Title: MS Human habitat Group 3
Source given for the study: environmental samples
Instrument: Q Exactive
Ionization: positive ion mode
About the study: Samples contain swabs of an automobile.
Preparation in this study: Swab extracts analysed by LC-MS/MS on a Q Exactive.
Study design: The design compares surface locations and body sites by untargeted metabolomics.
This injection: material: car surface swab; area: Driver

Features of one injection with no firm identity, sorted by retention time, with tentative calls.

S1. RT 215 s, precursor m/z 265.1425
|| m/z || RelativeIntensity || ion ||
|| 265.1421 || 999 || C15H21O4+ precursor ||
|| 219.1379 || 320 || C14H19O2+ ||
|| 173.0598 || 317 ||  ||
|| 205.0891 || 217 ||  ||
|| 99.0445 || 214 || C5H7O2+ ||
|| 95.0861 || 182 || C7H11+ ||
|| 249.1524 || 168 ||  ||
|| 123.0807 || 162 || C8H11O+ ||
|| 145.0648 || 159 || C10H9O+ ||
|| 81.0705 || 155 || C6H9+ ||
|| 217.0860 || 151 || C13H13O3+ ||
|| 119.0859 || 150 || C9H11+ ||
|| 121.1014 || 149 || C9H13+ ||
|| 173.1326 || 145 || C13H17+ ||
|| 95.0507 || 140 ||  ||
|| 127.1119 || 134 || C8H15O+ ||
|| 109.0653 || 132 || C7H9O+ ||
|| 207.1017 || 126 || C12H15O3+ ||
|| 107.0860 || 124 || C8H11+ ||
|| 167.0692 || 121 ||  ||
|| 145.1031 || 116 ||  ||
|| 93.0704 || 115 || C7H9+ ||
|| 149.0963 || 115 || C10H13O+ ||
|| 85.0663 || 113 ||  ||
|| 209.1198 || 110 ||  ||
|| 109.1028 || 108 ||  ||
|| 201.1277 || 108 || C14H17O+ ||
|| 105.0704 || 103 || C8H9+ ||
|| 155.1090 || 102 ||  ||
|| 135.0805 || 102 || C9H11O+ ||
|| 133.1012 || 102 || C10H13+ ||
|| 231.1378 || 98 ||  ||
|| 161.0961 || 97 || C11H13O+ ||
|| 159.1192 || 94 ||  ||
|| 163.1119 || 93 || C11H15O+ ||
|| 131.0872 || 88 ||  ||
Interpretation: Tentative composition C15H21O4+. A better scan would help confirm this.

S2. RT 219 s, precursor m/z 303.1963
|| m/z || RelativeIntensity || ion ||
|| 303.1956 || 999 || C19H27O3+ precursor ||
|| 171.0803 || 549 || C12H11O+ ||
|| 137.0598 || 405 || C8H9O2+ ||
|| 227.1431 || 349 || C16H19O+ ||
|| 285.1896 || 188 ||  ||
|| 229.1224 || 177 || C15H17O2+ ||
|| 267.1738 || 113 || C19H23O+ ||
|| 172.0837 || 87 ||  ||
|| 95.0860 || 81 || C7H11+ ||
|| 109.1015 || 67 || C8H13+ ||
|| 149.0962 || 65 || C10H13O+ ||
|| 228.1467 || 65 ||  ||
|| 107.0861 || 64 || C8H11+ ||
|| 159.1168 || 62 || C12H15+ ||
|| 121.1029 || 59 ||  ||
|| 151.0755 || 58 || C9H11O2+ ||
|| 175.1121 || 55 || C12H15O+ ||
|| 147.0440 || 54 || C9H7O2+ ||
|| 93.0704 || 52 || C7H9+ ||
|| 81.0705 || 52 || C6H9+ ||
|| 145.1011 || 51 || C11H13+ ||
|| 85.0662 || 49 ||  ||
|| 173.1325 || 49 || C13H17+ ||
|| 133.1030 || 46 ||  ||
|| 285.2252 || 44 ||  ||
|| 105.0703 || 43 || C8H9+ ||
|| 171.1193 || 43 ||  ||
|| 230.1255 || 42 ||  ||
|| 286.1923 || 40 ||  ||
|| 147.1169 || 40 || C11H15+ ||
|| 119.0872 || 39 ||  ||
|| 287.2054 || 39 ||  ||
|| 131.0872 || 38 ||  ||
|| 163.1118 || 38 || C11H15O+ ||
|| 138.0648 || 37 ||  ||
|| 161.0961 || 37 || C11H13O+ ||
Interpretation: Ion C19H27O3+, likely [M+H]+ of C19H26O3; structure open.
Chance of each structure for C19H26O3 [M+H]+: 18-Nor-4,15-dihydroxyabieta-8,11,13-trien-7-one, CC(C)(O)c1ccc2c(c1)C(=O)CC1C(C)(O)CCCC21C: 0.13; something else: 0.87

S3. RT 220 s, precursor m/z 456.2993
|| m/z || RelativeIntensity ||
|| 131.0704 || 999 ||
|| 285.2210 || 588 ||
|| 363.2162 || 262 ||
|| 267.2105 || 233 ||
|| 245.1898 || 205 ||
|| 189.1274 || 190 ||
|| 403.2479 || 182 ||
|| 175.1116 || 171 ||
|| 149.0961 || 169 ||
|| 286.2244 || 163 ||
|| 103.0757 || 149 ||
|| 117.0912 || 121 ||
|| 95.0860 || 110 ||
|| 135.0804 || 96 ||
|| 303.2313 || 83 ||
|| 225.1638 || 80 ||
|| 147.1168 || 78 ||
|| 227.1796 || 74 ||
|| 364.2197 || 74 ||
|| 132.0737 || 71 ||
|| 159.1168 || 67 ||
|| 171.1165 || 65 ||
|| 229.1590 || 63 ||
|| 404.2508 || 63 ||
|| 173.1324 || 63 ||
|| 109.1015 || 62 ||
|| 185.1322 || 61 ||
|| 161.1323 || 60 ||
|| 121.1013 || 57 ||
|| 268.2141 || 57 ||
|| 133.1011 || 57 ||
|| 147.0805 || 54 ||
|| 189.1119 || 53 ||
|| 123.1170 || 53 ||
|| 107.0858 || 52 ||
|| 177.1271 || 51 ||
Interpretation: Small ions: 173.1324 C13H17+, 171.1165 C13H15+, 161.1323 C12H17+, 159.1168 C12H15+, 149.0961 C10H13O+, 147.1168 C11H15+, 135.0804 C9H11O+, 133.1011 C10H13+, 131.0704 C6H11O3+, 123.1170 C9H15+, 121.1013 C9H13+, 117.0912 C6H13O2+, 109.1015 C8H13+, 107.0858 C8H11+, 103.0757 C5H11O2+, 95.0860 C7H11+.

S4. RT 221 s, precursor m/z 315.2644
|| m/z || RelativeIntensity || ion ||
|| 212.2008 || 999 || C13H26NO+ ||
|| 213.2041 || 176 ||  ||
|| 271.2051 || 64 ||  ||
|| 253.1950 || 46 ||  ||
|| 155.1429 || 42 || C10H19O+ ||
|| 299.1998 || 34 ||  ||
|| 209.1166 || 31 ||  ||
Interpretation: [M+H]+ of C17H34N2O3; best candidate, uncertain: 2-[3-(decanoylamino)propyl-dimethylazaniumyl]acetate, CCCCCCCCCC(=O)NCCC[N+](C)(C)CC(=O)[O-].
Chance of each structure for C17H34N2O3 [M+H]+: 2-[3-(decanoylamino)propyl-dimethylazaniumyl]acetate, CCCCCCCCCC(=O)NCCC[N+](C)(C)CC(=O)[O-]: 0.51; something else: 0.49

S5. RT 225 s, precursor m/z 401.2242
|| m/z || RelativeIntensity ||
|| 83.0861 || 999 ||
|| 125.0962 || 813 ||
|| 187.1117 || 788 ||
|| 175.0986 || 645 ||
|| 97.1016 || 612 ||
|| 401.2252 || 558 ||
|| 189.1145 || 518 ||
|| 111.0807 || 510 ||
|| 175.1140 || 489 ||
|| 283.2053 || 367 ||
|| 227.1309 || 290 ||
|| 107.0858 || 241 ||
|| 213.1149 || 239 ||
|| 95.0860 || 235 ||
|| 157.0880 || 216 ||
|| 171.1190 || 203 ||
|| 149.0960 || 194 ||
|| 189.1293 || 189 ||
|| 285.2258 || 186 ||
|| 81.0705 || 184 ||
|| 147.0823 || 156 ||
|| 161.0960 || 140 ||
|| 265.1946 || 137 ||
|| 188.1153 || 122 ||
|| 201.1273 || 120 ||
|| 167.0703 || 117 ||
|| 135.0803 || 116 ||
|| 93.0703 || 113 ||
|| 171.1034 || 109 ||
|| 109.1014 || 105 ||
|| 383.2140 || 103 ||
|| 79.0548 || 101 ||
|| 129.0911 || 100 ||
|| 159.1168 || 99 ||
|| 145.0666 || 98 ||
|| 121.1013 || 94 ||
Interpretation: Precursor loses H2O to 383.2140. Small ions: 159.1168 C12H15+, 149.0960 C10H13O+, 135.0803 C9H11O+, 129.0911 C7H13O2+, 125.0962 C8H13O+, 121.1013 C9H13+, 111.0807 C7H11O+, 109.1014 C8H13+, 107.0858 C8H11+, 97.1016 C7H13+, 95.0860 C7H11+, 93.0703 C7H9+, 83.0861 C6H11+, 81.0705 C6H9+, 79.0548 C6H7+.

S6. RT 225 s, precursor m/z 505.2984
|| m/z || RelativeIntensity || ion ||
|| 505.2981 || 999 || C23H46NaO10+ precursor ||
|| 447.2928 || 177 || C21H44NaO8+ ||
|| 448.2961 || 52 ||  ||
|| 89.0602 || 43 || C4H9O2+ ||
|| 133.0859 || 23 || C6H13O3+ ||
|| 143.1196 || 20 ||  ||
|| 389.2526 || 19 ||  ||
|| 125.0963 || 18 || C8H13O+ ||
|| 213.1259 || 16 ||  ||
|| 137.0600 || 14 || C8H9O2+ ||
|| 107.0860 || 14 || C8H11+ ||
|| 103.0758 || 14 || C5H11O2+ ||
|| 95.0860 || 12 || C7H11+ ||
|| 81.0705 || 11 || C6H9+ ||
|| 123.0810 || 11 || C8H11O+ ||
|| 189.1125 || 11 || C9H17O4+ ||
|| 99.0445 || 11 || C5H7O2+ ||
|| 93.0704 || 10 || C7H9+ ||
|| 227.1306 || 10 ||  ||
|| 133.1030 || 10 ||  ||
|| 109.0662 || 9 ||  ||
|| 151.0770 || 9 ||  ||
|| 87.0454 || 9 ||  ||
|| 165.0932 || 9 ||  ||
|| 121.1028 || 9 ||  ||
|| 97.1026 || 8 ||  ||
|| 109.1025 || 8 ||  ||
|| 95.0507 || 8 ||  ||
|| 119.0869 || 8 ||  ||
|| 83.0505 || 8 ||  ||
|| 245.1426 || 8 ||  ||
|| 83.0870 || 7 ||  ||
|| 149.0980 || 7 ||  ||
|| 153.0925 || 7 ||  ||
|| 433.2765 || 7 || C20H42NaO8+ ||
|| 85.0662 || 7 ||  ||
Interpretation: Ion C23H46NaO10+, likely [M+Na]+ of C23H46O10; structure open. Another ion of the same compound would help confirm this.

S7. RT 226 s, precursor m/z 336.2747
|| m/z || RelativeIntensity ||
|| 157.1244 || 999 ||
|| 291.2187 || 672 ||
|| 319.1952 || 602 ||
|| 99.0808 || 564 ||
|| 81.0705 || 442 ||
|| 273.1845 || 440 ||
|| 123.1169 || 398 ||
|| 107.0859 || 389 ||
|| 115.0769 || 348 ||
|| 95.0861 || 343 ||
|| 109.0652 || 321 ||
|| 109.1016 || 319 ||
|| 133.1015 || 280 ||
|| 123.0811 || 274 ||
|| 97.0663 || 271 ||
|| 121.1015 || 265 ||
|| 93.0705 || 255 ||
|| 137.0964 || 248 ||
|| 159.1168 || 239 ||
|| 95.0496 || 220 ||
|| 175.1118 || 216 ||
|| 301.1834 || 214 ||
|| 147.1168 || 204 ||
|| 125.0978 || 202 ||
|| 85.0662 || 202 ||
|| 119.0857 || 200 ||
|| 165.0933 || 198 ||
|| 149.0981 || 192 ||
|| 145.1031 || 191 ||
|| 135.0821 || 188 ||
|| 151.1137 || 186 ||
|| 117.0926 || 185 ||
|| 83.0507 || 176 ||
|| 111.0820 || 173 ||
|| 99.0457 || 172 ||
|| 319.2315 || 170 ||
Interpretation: Small ions: 133.1015 C10H13+, 123.1169 C9H15+, 123.0811 C8H11O+, 121.1015 C9H13+, 119.0857 C9H11+, 109.1016 C8H13+, 109.0652 C7H9O+, 107.0859 C8H11+, 99.0808 C6H11O+, 95.0861 C7H11+, 95.0496 C6H7O+, 93.0705 C7H9+, 81.0705 C6H9+.

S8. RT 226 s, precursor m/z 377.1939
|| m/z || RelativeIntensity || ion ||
|| 163.0753 || 999 || C10H11O2+ ||
|| 259.1691 || 442 || C17H23O2+ ||
|| 243.1743 || 243 || C17H23O+ ||
|| 135.0805 || 241 || C9H11O+ ||
|| 215.1309 || 215 ||  ||
|| 95.0860 || 200 || C7H11+ ||
|| 261.1847 || 179 || C17H25O2+ ||
|| 107.0859 || 173 || C8H11+ ||
|| 377.1986 || 166 ||  ||
|| 147.0806 || 154 || C10H11O+ ||
|| 109.1015 || 150 || C8H13+ ||
|| 101.0237 || 146 || C4H5O3+ ||
|| 99.0445 || 144 || C5H7O2+ ||
|| 164.0811 || 128 ||  ||
|| 125.0963 || 119 || C8H13O+ ||
|| 121.0650 || 114 || C8H9O+ ||
|| 260.1723 || 103 ||  ||
|| 93.0704 || 100 || C7H9+ ||
|| 165.0915 || 94 || C10H13O2+ ||
|| 241.1586 || 91 || C17H21O+ ||
|| 177.0909 || 89 || C11H13O2+ ||
|| 161.0958 || 84 || C11H13O+ ||
|| 121.1029 || 81 ||  ||
|| 123.1171 || 78 || C9H15+ ||
|| 81.0713 || 78 ||  ||
|| 137.0598 || 78 || C8H9O2+ ||
|| 137.0978 || 77 ||  ||
|| 133.1013 || 76 || C10H13+ ||
|| 119.0858 || 72 || C9H11+ ||
|| 149.0961 || 72 || C10H13O+ ||
|| 109.0651 || 72 || C7H9O+ ||
|| 159.1170 || 69 || C12H15+ ||
|| 147.1170 || 68 || C11H15+ ||
|| 123.0807 || 66 || C8H11O+ ||
|| 127.1120 || 65 || C8H15O+ ||
|| 105.0703 || 61 || C8H9+ ||
Interpretation: Tentative composition C19H30NaO6+. Another ion of the same compound would help confirm this.

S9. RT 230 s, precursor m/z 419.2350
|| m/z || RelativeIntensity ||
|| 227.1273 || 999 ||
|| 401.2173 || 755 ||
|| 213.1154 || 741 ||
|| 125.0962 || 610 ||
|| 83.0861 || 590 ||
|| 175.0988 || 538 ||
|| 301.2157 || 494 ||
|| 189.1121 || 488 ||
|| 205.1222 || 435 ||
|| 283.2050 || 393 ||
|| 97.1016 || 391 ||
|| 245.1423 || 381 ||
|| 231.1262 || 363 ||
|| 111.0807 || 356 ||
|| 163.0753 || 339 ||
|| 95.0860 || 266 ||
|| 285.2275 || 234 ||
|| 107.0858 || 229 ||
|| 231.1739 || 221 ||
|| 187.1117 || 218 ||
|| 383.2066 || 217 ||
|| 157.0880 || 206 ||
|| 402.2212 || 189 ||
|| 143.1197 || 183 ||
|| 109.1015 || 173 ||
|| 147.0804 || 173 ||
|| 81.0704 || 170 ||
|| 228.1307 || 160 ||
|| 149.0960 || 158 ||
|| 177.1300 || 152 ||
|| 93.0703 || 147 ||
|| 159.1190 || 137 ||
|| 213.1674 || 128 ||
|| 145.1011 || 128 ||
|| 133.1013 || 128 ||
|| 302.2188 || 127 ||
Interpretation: Small ions: 149.0960 C10H13O+, 145.1011 C11H13+, 133.1013 C10H13+, 125.0962 C8H13O+, 111.0807 C7H11O+, 109.1015 C8H13+, 107.0858 C8H11+, 97.1016 C7H13+, 95.0860 C7H11+, 93.0703 C7H9+, 83.0861 C6H11+, 81.0704 C6H9+.

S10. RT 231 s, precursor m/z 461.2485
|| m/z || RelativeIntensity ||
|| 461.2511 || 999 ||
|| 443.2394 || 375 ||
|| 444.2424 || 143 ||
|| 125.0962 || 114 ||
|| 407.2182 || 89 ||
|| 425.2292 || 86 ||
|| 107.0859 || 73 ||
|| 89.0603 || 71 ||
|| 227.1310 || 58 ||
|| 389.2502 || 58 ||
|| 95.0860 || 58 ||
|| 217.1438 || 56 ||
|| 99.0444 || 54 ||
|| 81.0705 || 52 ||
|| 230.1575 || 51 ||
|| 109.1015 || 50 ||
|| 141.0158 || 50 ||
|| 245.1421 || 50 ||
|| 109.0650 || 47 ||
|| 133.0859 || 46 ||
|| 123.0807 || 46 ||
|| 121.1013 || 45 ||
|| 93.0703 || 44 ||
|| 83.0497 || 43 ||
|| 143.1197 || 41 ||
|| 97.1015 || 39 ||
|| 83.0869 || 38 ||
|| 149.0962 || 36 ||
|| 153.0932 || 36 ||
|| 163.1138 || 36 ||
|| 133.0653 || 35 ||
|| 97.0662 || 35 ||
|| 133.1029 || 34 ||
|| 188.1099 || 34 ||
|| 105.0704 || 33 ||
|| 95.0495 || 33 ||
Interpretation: Precursor loses H2O to 443.2394, 2 H2O to 425.2292, 3 H2O to 407.2182. Small ions: 149.0962 C10H13O+, 133.0859 C6H13O3+, 125.0962 C8H13O+, 123.0807 C8H11O+, 121.1013 C9H13+, 109.1015 C8H13+, 109.0650 C7H9O+, 107.0859 C8H11+, 105.0704 C8H9+, 99.0444 C5H7O2+, 97.1015 C7H13+, 95.0860 C7H11+, 95.0495 C6H7O+, 93.0703 C7H9+, 89.0603 C4H9O2+, 83.0497 C5H7O+, 81.0705 C6H9+.

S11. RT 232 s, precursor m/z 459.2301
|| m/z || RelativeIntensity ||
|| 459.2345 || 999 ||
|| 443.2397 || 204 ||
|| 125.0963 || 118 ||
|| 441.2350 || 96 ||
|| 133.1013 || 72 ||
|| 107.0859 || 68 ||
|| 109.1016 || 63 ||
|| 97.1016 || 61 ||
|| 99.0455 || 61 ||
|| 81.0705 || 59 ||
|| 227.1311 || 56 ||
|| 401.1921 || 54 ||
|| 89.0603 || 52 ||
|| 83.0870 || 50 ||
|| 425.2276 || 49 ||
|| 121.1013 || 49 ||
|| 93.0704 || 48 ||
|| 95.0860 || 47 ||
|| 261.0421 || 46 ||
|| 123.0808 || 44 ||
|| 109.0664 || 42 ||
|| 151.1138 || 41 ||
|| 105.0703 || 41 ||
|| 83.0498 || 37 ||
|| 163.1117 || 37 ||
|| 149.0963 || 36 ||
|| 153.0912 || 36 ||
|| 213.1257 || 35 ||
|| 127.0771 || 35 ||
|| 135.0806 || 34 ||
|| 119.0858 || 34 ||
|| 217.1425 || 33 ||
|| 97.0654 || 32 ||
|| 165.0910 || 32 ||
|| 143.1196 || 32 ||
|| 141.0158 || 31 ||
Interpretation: Small ions: 163.1117 C11H15O+, 149.0963 C10H13O+, 135.0806 C9H11O+, 133.1013 C10H13+, 125.0963 C8H13O+, 123.0808 C8H11O+, 121.1013 C9H13+, 119.0858 C9H11+, 109.1016 C8H13+, 107.0859 C8H11+, 105.0703 C8H9+, 97.1016 C7H13+, 97.0654 C6H9O+, 95.0860 C7H11+, 93.0704 C7H9+, 89.0603 C4H9O2+, 83.0498 C5H7O+, 81.0705 C6H9+.

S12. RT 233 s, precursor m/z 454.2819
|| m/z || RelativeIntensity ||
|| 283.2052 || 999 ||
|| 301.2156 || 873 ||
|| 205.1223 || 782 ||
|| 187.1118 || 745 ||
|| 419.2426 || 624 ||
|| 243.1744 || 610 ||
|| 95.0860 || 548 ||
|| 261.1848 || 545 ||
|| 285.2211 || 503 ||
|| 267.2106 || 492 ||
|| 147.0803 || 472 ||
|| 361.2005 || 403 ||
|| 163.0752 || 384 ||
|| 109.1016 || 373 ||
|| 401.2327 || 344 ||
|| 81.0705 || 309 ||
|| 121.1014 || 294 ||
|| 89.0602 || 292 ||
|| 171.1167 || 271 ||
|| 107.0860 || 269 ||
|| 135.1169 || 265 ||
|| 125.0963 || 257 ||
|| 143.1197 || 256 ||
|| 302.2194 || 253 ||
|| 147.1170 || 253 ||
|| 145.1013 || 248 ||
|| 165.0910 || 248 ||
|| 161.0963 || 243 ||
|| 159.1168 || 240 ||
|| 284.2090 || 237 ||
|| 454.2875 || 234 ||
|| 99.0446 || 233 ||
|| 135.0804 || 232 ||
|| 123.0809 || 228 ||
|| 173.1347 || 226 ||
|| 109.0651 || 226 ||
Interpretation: Small ions: 171.1167 C13H15+, 159.1168 C12H15+, 147.1170 C11H15+, 145.1013 C11H13+, 135.1169 C10H15+, 135.0804 C9H11O+, 125.0963 C8H13O+, 123.0809 C8H11O+, 121.1014 C9H13+, 109.1016 C8H13+, 109.0651 C7H9O+, 107.0860 C8H11+, 99.0446 C5H7O2+, 95.0860 C7H11+, 89.0602 C4H9O2+, 81.0705 C6H9+. Candidate ion formulas, none certain: C24H40NO7+ (score 0.13, explains 88%).

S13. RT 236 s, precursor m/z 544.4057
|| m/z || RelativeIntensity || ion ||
|| 117.0913 || 999 || C6H13O2+ ||
|| 89.0603 || 423 || C4H9O2+ ||
|| 175.1331 || 361 || C9H19O3+ ||
|| 133.0861 || 231 || C6H13O3+ ||
|| 103.0759 || 220 || C5H11O2+ ||
|| 213.1243 || 172 ||  ||
|| 233.1748 || 170 || C12H25O4+ ||
|| 143.1196 || 151 ||  ||
|| 125.0963 || 147 || C8H13O+ ||
|| 87.0446 || 131 || C4H7O2+ ||
|| 115.0757 || 127 || C6H11O2+ ||
|| 99.0446 || 125 || C5H7O2+ ||
|| 101.0602 || 123 || C5H9O2+ ||
|| 81.0706 || 120 || C6H9+ ||
|| 107.0859 || 118 || C8H11+ ||
|| 143.1081 || 106 ||  ||
|| 109.0652 || 103 || C7H9O+ ||
|| 95.0861 || 100 || C7H11+ ||
|| 123.0807 || 93 || C8H11O+ ||
|| 179.0338 || 88 || C9H7O4+ ||
|| 127.0755 || 86 || C7H11O2+ ||
|| 99.0809 || 85 || C6H11O+ ||
|| 95.0495 || 81 || C6H7O+ ||
|| 109.1015 || 79 || C8H13+ ||
|| 311.2082 || 79 ||  ||
|| 177.1125 || 78 || C8H17O4+ ||
|| 447.3463 || 78 ||  ||
|| 133.1028 || 76 ||  ||
|| 119.0859 || 76 || C9H11+ ||
|| 85.0653 || 75 || C5H9O+ ||
|| 97.0651 || 73 || C6H9O+ ||
|| 135.0807 || 73 || C9H11O+ ||
|| 93.0704 || 71 || C7H9+ ||
|| 111.0808 || 69 || C7H11O+ ||
|| 118.0959 || 67 ||  ||
|| 83.0504 || 64 ||  ||
Interpretation: Tentative composition C26H58NO10+. This spectrum alone may not be enough to confirm it.

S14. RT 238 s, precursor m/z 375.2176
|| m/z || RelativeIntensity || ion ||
|| 375.2149 || 999 || C22H31O5+ precursor ||
|| 129.0548 || 348 || C6H9O3+ ||
|| 111.0444 || 337 || C6H7O2+ ||
|| 83.0862 || 287 || C6H11+ ||
|| 187.0755 || 284 || C12H11O2+ ||
|| 147.0670 || 259 ||  ||
|| 257.1535 || 250 || C17H21O2+ ||
|| 357.2039 || 232 ||  ||
|| 101.0602 || 221 || C5H9O2+ ||
|| 229.1468 || 213 ||  ||
|| 211.1323 || 197 || C12H19O3+ ||
|| 95.0860 || 179 || C7H11+ ||
|| 163.0755 || 157 || C10H11O2+ ||
|| 149.0598 || 134 || C9H9O2+ ||
|| 259.1694 || 129 || C17H23O2+ ||
|| 161.0597 || 121 || C10H9O2+ ||
|| 107.0859 || 120 || C8H11+ ||
|| 99.0447 || 96 || C5H7O2+ ||
|| 149.0960 || 95 || C10H13O+ ||
|| 109.1015 || 94 || C8H13+ ||
|| 93.0703 || 86 || C7H9+ ||
|| 125.0963 || 82 || C8H13O+ ||
|| 141.0911 || 82 || C8H13O2+ ||
|| 121.1012 || 78 || C9H13+ ||
|| 133.1014 || 76 || C10H13+ ||
|| 81.0706 || 75 || C6H9+ ||
|| 147.1170 || 74 || C11H15+ ||
|| 83.0499 || 74 || C5H7O+ ||
|| 109.0653 || 71 || C7H9O+ ||
|| 123.0806 || 69 || C8H11O+ ||
|| 358.2068 || 63 ||  ||
|| 105.0704 || 63 || C8H9+ ||
|| 119.0860 || 61 || C9H11+ ||
|| 201.0909 || 58 || C13H13O2+ ||
|| 121.0650 || 58 || C8H9O+ ||
|| 241.1589 || 58 || C17H21O+ ||
Interpretation: Tentative composition C22H31O5+.

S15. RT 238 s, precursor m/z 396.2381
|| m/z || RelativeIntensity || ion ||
|| 261.1848 || 999 || C17H25O2+ ||
|| 245.1172 || 913 ||  ||
|| 175.0390 || 675 || C10H7O3+ ||
|| 243.1743 || 351 || C17H23O+ ||
|| 327.0864 || 314 ||  ||
|| 262.1883 || 221 ||  ||
|| 125.0963 || 212 || C8H13O+ ||
|| 109.1016 || 188 || C8H13+ ||
|| 123.0443 || 181 || C7H7O2+ ||
|| 227.1276 || 156 || C12H19O4+ ||
|| 379.2104 || 149 || C21H31O6+ ||
|| 189.1121 || 143 || C9H17O4+ ||
|| 147.0804 || 133 || C10H11O+ ||
|| 95.0860 || 132 || C7H11+ ||
|| 97.1005 || 120 || C7H13+ ||
|| 147.0442 || 119 || C9H7O2+ ||
|| 246.1206 || 119 ||  ||
|| 107.0859 || 119 || C8H11+ ||
|| 163.0388 || 113 || C9H7O3+ ||
|| 151.0391 || 105 || C8H7O3+ ||
|| 165.0909 || 100 || C10H13O2+ ||
|| 205.0497 || 98 || C11H9O4+ ||
|| 137.0961 || 96 || C9H13O+ ||
|| 244.1777 || 93 ||  ||
|| 81.0694 || 90 || C6H9+ ||
|| 123.0807 || 88 || C8H11O+ ||
|| 101.0226 || 86 || C4H5O3+ ||
|| 165.0547 || 80 || C9H9O3+ ||
|| 133.1012 || 75 || C10H13+ ||
|| 161.0960 || 68 || C11H13O+ ||
|| 135.0806 || 68 || C9H11O+ ||
|| 151.0754 || 63 || C9H11O2+ ||
|| 145.1013 || 60 || C11H13+ ||
|| 147.1169 || 60 || C11H15+ ||
|| 361.2001 || 59 || C21H29O5+ ||
|| 83.0851 || 56 || C6H11+ ||
Interpretation: Ion C21H34NO6+, likely [M+NH4]+ of C21H30O6; structure open.

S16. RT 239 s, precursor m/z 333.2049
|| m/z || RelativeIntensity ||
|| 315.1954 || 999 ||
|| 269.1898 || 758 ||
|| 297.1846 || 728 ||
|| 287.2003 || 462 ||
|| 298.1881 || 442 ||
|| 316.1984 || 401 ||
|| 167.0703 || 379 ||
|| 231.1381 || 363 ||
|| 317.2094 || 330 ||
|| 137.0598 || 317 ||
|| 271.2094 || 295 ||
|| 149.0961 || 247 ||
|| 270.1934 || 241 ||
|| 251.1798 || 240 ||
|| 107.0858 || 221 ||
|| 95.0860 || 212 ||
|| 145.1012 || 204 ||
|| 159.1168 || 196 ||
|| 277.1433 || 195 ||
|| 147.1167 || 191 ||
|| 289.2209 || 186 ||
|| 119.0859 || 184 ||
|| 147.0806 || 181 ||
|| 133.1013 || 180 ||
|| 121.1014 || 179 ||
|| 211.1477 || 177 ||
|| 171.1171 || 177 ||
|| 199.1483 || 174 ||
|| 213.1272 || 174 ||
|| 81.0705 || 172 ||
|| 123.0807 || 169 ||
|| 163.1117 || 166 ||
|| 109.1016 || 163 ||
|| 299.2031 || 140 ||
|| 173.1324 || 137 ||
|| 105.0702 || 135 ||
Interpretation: Precursor loses H2O to 315.1954, 2 H2O to 297.1846, CH2O2 to 287.2003, CH2O2 + H2O to 269.1898. Candidate ion formulas, none certain: C20H29O4+ (score 0.85, explains 75%). Under C20H29O4+: fragments: 315.1954 C20H27O3+, 297.1846 C20H25O2+, 287.2003 C19H27O2+, 277.1433 C16H21O4+, 269.1898 C19H25O+, 251.1798 C19H23+, 231.1381 C15H19O2+, 213.1272 C15H17O+, 211.1477 C16H19+, 199.1483 C15H19+, 173.1324 C13H17+, 171.1171 C13H15+, 167.0703 C9H11O3+, 163.1117 C11H15O+, 159.1168 C12H15+, 149.0961 C10H13O+, 147.1167 C11H15+, 147.0806 C10H11O+, 145.1012 C11H13+, 137.0598 C8H9O2+, 133.1013 C10H13+, 123.0807 C8H11O+, 121.1014 C9H13+, 119.0859 C9H11+, 109.1016 C8H13+, 107.0858 C8H11+, 105.0702 C8H9+, 95.0860 C7H11+, 81.0705 C6H9+. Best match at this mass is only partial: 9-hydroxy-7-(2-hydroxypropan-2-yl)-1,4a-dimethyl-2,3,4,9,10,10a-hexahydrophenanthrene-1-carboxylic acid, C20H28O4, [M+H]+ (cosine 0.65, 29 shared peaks). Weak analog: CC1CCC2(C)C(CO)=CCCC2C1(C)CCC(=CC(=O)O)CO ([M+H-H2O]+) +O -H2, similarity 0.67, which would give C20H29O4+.
